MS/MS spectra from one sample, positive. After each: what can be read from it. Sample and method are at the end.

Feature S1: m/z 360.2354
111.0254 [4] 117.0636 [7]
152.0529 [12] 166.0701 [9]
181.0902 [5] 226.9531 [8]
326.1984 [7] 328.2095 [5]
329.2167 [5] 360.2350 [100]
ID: Ion C22H34NOS+, likely [M+H]+ of C22H33NOS; structure open. RT = 11.8 min.
Possible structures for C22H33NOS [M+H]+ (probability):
  Curacin D, C=CCC(CCC=CC=CCCC=CC1CSC(C2CC2C)=N1)OC: 0.44
  C=CCC(CCC(C)=CC=CCCC=CC1CSC(C2CC2)=N1)OC: 0.16
  C=CCC(O)CCC(C)=CC=CCCC=CC1CSC(C2CC2C)=N1: 0.07
  not listed: 0.33
Assigned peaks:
  360.2350 = C22H34NOS+ (precursor)
  329.2167 = C21H31NS+•
  328.2095 = C21H30NS+ loss of CH4O
  152.0529 = C8H10NS+
  111.0254 = C6H7S+

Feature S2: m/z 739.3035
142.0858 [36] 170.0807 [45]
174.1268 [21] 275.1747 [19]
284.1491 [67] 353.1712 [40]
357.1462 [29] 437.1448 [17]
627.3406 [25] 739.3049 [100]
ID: Tentative composition C34H51N4O10S2+. RT = 4.6 min.
Assigned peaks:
  739.3049 = C34H51N4O10S2+ (precursor)
  275.1747 = C16H23N2O2+
  174.1268 = C12H16N+
  170.0807 = C8H12NO3+
  142.0858 = C7H12NO2+

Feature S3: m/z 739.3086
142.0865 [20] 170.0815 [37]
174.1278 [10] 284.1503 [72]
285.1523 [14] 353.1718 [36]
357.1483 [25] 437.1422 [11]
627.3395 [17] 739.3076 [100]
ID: Tentative composition C34H51N4O10S2+. RT = 4.7 min.
Assigned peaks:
  739.3076 = C34H51N4O10S2+ (precursor)
  174.1278 = C12H16N+
  170.0815 = C8H12NO3+
  142.0865 = C7H12NO2+

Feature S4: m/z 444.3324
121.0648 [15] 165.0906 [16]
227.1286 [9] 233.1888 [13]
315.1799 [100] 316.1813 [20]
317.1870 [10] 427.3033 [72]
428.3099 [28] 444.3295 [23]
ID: [M+NH4]+ of C24H42O6, probably CC(C)(C)CC(C)(C)c1ccc(OCCOCCOCCOCCOCCO)cc1. Class: Benzene and substituted derivatives. RT = 5.6 min.
Possible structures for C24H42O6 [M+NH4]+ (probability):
  CC(C)(C)CC(C)(C)c1ccc(OCCOCCOCCOCCOCCO)cc1: 0.74
  CCCCCC(C)(C)c1ccc(OCCOCCOCCOCCOCCO)cc1: 0.05
  not listed: 0.21
Assigned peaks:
  444.3295 = C24H46NO6+ (precursor)
  427.3033 = C24H43O6+ loss of NH3
  315.1799 = C16H27O6+ (piece *c1ccc(OCCOCCOCCOCCOCCO)cc1)
  233.1888 = C16H25O+ (piece *CCOc1ccc(C(C)(C)CC(C)(C)C)cc1)
  227.1286 = C12H19O4+
  165.0906 = C10H13O2+
  121.0648 = C8H9O+

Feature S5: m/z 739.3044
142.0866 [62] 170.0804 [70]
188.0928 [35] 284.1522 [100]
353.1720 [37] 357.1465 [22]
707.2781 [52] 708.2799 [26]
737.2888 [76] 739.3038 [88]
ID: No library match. No confident formula. Losses from the precursor: CH4O to 707.2781. Fragments with one fitting formula: 142.0866 C7H12NO2+. RT = 5.1 min

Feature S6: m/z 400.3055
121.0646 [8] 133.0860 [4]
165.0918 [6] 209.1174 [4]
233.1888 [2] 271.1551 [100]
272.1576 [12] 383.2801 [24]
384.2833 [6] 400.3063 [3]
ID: [M+NH4]+ of C22H38O5; best candidate, uncertain: Triton X-45(n=4), CC(C)(C)CC(C)(C)c1ccc(OCCOCCOCCOCCO)cc1. Class: Benzene and substituted derivatives. RT = 5.5 min.
Possible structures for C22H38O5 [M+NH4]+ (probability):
  Triton X-45(n=4), CC(C)(C)CC(C)(C)c1ccc(OCCOCCOCCOCCO)cc1: 0.68
  CCCCCC(C)(C)c1ccc(OCCOCCOCCOCCO)cc1: 0.03
  not listed: 0.29
Assigned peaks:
  400.3063 = C22H42NO5+ (precursor)
  383.2801 = C22H39O5+ loss of NH3
  271.1551 = C14H23O5+ loss of C8H19N
  165.0918 = C10H13O2+
  121.0646 = C8H9O+

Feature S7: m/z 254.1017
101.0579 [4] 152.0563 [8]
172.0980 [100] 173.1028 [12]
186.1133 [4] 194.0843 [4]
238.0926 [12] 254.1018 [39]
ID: Tentative composition C10H17NNaO5+. This scan alone may not settle the call. RT = 10.5 min

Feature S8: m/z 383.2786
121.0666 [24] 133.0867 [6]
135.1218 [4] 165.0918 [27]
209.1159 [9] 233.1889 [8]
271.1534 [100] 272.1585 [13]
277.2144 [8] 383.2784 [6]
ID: [M+H]+ of C22H38O5, probably Triton X-45(n=4), CC(C)(C)CC(C)(C)c1ccc(OCCOCCOCCOCCO)cc1. Class: Benzene and substituted derivatives. RT = 5.5 min.
Possible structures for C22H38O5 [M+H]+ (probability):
  Triton X-45(n=4), CC(C)(C)CC(C)(C)c1ccc(OCCOCCOCCOCCO)cc1: 0.72
  not listed: 0.28
Assigned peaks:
  383.2784 = C22H39O5+ (precursor)
  277.2144 = C18H29O2+ (piece *CCOCCOc1ccc(C(C)(C)CC(C)(C)C)cc1)
  271.1534 = C14H23O5+ (piece *c1ccc(OCCOCCOCCOCCO)cc1)
  233.1889 = C16H25O+ (piece *CCOc1ccc(C(C)(C)CC(C)(C)C)cc1)
  209.1159 = C12H17O3+ loss of C10H22O2
  165.0918 = C10H13O2+

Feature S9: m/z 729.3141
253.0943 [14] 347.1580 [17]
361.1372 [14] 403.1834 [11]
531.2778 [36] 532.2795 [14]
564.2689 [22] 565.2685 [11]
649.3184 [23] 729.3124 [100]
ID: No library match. Formula candidates: C39H45N4O10+ (score 0.25, explains 100%). RT = 4.2 min

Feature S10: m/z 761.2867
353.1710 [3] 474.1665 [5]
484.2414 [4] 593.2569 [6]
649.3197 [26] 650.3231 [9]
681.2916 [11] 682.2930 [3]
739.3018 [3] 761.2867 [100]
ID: Tentative composition C34H50N4NaO10S2+. Another ion of the same compound would help confirm this. RT = 4.7 min

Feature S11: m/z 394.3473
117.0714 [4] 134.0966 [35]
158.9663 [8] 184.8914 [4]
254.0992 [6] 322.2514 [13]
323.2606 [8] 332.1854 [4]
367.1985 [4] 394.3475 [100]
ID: [M+H]+ of C28H43N, probably DODPA, CC(C)(C)CC(C)(C)c1ccc(Nc2ccc(C(C)(C)CC(C)(C)C)cc2)cc1. Class: Benzene and substituted derivatives. This scan alone may not settle the call. RT = 11.0 min.
Possible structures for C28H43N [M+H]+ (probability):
  DODPA, CC(C)(C)CC(C)(C)c1ccc(Nc2ccc(C(C)(C)CC(C)(C)C)cc2)cc1: 0.75
  CCC(C)CC(C)(C)c1ccc(Nc2ccc(C(C)(C)CC(C)(C)C)cc2)cc1: 0.04
  not listed: 0.21
Assigned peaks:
  394.3475 = C28H44N+ (precursor)
  323.2606 = C23H33N+•
  322.2514 = C23H32N+ (piece *C(C)(C)c1ccc(Nc2ccc(C(C)(C)CC(C)(C)C)cc2)cc1)
  134.0966 = C9H12N+

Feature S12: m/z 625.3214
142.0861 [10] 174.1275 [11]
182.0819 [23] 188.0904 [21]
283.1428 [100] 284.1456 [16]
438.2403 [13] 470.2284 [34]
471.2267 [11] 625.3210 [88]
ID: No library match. No confident formula. Fragments with one fitting formula: 174.1275 C12H16N+. RT = 5.7 min

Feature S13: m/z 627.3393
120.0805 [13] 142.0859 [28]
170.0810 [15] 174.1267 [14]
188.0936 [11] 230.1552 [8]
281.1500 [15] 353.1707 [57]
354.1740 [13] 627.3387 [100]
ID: Ion C33H47N4O8+, likely [M+H]+ of C33H46N4O8; structure open. RT = 4.8 min.
Assigned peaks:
  627.3387 = C33H47N4O8+ (precursor)
  353.1707 = C17H25N2O6+
  281.1500 = C14H21N2O4+
  230.1552 = C15H20NO+
  188.0936 = C11H12N2O+•
  174.1267 = C12H16N+
  170.0810 = C8H12NO3+
  142.0859 = C7H12NO2+
  120.0805 = C8H10N+

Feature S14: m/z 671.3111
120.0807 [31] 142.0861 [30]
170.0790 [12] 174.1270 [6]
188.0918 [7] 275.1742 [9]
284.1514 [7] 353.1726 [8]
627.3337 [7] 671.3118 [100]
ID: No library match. No confident formula. Fragments with one fitting formula: 120.0807 C8H10N+. Commonly read as 120.0807 (phenylalanine immonium), though other structures fit. RT = 7.5 min

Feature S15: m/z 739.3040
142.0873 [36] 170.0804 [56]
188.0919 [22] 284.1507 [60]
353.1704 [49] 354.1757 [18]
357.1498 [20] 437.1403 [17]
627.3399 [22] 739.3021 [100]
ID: Tentative composition C34H51N4O10S2+. RT = 4.7 min.
Assigned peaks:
  739.3021 = C34H51N4O10S2+ (precursor)
  188.0919 = C8H14NO4+
  170.0804 = C8H12NO3+

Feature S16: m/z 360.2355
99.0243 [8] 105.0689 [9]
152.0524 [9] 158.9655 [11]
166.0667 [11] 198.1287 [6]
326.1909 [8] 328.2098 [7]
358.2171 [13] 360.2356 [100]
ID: Tentative composition C22H34NOS+. This scan alone may not settle the call. RT = 11.3 min

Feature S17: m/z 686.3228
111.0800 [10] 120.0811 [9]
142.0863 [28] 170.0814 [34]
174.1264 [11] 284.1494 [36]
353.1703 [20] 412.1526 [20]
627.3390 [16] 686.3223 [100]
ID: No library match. No confident formula. Fragments with one fitting formula: 120.0811 C8H10N+. Commonly read as 120.0811 (phenylalanine immonium), though other structures fit. RT = 4.9 min

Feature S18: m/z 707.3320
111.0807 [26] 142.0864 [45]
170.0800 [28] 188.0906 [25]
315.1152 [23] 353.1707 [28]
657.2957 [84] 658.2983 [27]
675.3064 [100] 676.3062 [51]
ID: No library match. No confident formula. Losses from the precursor: CH4O to 675.3064. Fragments with one fitting formula: 111.0807 C7H11O+. RT = 4.2 min

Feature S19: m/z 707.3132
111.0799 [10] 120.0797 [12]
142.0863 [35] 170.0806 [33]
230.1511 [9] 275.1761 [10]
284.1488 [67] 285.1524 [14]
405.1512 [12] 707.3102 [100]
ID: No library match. Formula candidates: C33H47N4O13+ (score 0.16, explains 96%). RT = 5.7 min

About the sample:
Species: Cyanobacteria
Instrument: maXis
Study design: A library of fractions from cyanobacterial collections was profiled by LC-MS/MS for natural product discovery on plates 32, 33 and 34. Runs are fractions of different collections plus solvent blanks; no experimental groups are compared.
Title: Cyanobacteria Plate 32 33 34
